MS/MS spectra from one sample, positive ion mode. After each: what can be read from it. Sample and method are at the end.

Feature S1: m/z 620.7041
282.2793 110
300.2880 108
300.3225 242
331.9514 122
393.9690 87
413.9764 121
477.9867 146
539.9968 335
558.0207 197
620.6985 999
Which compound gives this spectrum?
Likely inorganic or metal-containing ion. A better scan would help confirm this. It comes off at 662 s.

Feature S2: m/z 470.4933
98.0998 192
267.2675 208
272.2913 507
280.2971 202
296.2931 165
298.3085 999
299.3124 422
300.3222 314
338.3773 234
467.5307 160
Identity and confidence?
Tentative composition C30H64NO2+. Some main peaks are unassigned, so the spectrum may be mixed. It comes off at 664 s.

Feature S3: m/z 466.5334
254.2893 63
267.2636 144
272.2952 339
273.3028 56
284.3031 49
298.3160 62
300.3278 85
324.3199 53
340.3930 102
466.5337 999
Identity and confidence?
Tentative composition C32H68N+. It comes off at 668 s.

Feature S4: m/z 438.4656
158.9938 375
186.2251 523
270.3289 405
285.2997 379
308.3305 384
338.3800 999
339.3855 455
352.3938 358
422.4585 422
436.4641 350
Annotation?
Tentative composition C29H60NO+. It comes off at 668 s.

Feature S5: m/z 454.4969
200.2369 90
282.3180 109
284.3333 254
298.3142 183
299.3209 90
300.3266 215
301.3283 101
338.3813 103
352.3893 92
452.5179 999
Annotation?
Not annotated. It comes off at 669 s.

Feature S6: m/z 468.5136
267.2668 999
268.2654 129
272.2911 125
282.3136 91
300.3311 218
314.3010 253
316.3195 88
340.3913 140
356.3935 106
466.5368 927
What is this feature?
Tentative composition C31H66NO+. A better scan would help confirm this. Some main peaks are unassigned, so the spectrum may be mixed. It comes off at 673 s.

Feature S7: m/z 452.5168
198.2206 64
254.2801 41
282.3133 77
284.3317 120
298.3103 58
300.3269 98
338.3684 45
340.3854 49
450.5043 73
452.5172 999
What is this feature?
Tentative composition C31H66N+. A better scan would help confirm this. It comes off at 680 s.

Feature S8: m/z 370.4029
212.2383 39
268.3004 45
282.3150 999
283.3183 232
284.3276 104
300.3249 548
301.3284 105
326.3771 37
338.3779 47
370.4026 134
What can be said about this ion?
Tentative composition C24H52NO+. A better scan would help confirm this. It comes off at 684 s.
Assigned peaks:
  370.4026: precursor
  338.3779: C23H48N+ (CH4O lost)
  282.3150: C19H40N+ (C5H12O lost)
  268.3004: C18H38N+

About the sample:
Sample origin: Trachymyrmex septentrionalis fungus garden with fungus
Mass spectrometer: maXis
Study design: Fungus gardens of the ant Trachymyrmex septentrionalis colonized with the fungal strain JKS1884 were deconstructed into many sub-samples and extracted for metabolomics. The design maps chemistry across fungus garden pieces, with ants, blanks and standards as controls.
Extract: dichloromethane-methanol 2:1
Strain: JKS1884
Method: C18 reverse phase, ESI positive, maXis Q-TOF
Material: fungus garden
Study: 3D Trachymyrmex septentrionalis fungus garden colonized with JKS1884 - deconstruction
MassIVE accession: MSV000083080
